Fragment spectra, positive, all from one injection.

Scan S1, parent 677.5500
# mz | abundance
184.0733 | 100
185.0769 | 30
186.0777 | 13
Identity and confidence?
Reads as inorganic or metal-containing ion. A better scan would help confirm this. Confidence 0.78. tR 15.9 min.

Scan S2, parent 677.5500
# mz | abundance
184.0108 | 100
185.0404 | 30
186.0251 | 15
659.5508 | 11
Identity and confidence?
Reads as inorganic or metal-containing ion. A better scan would help confirm this. Confidence 0.78. tR 15.9 min.

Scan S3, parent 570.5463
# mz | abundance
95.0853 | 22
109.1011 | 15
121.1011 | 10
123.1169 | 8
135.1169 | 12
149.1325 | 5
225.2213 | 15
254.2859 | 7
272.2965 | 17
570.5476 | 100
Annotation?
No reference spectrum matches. Formula: undetermined. By mass alone: 149.1325 C11H17+, 135.1169 C10H15+, 123.1169 C9H15+, 121.1011 C9H13+, 109.1011 C8H13+, 95.0853 C7H11+. tR 15.9 min.

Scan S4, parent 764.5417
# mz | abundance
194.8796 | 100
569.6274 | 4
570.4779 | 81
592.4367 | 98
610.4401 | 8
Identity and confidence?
Best ion formula, uncertain: C40H79NO10P+. A better scan would help confirm this. tR 16.0 min.

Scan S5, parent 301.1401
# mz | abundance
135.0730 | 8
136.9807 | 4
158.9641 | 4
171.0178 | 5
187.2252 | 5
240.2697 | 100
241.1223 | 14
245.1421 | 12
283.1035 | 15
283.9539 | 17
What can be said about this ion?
Best ion formula, uncertain: C16H22NaO4+. Another ion of the same compound would help confirm this. Much of the strong signal is not assigned to this ion. tR 16.0 min.

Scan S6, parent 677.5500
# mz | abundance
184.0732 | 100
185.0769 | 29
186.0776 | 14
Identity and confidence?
Reads as inorganic or metal-containing ion. A better scan would help confirm this. Confidence 0.78. tR 16.0 min.

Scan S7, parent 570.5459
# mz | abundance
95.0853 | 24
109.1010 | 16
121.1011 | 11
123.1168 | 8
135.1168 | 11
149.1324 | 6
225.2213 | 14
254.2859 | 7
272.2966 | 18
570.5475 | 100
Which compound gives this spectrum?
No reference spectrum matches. Formula: undetermined. By mass alone: 149.1324 C11H17+, 135.1168 C10H15+, 123.1168 C9H15+, 121.1011 C9H13+, 109.1010 C8H13+, 95.0853 C7H11+. tR 16.1 min.

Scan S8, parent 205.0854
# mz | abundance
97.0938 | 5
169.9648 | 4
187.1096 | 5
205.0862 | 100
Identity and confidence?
Best ion formula, uncertain: C12H13O3+. tR 16.1 min.

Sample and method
Sample origin: Homo sapiens
MS platform: LTQ Velos ETD
This injection: method: LC-MS/MS lipidomics, positive mode; material: blood plasma; clinical group: undiagnosed disease network participant (proband or relative)
Study: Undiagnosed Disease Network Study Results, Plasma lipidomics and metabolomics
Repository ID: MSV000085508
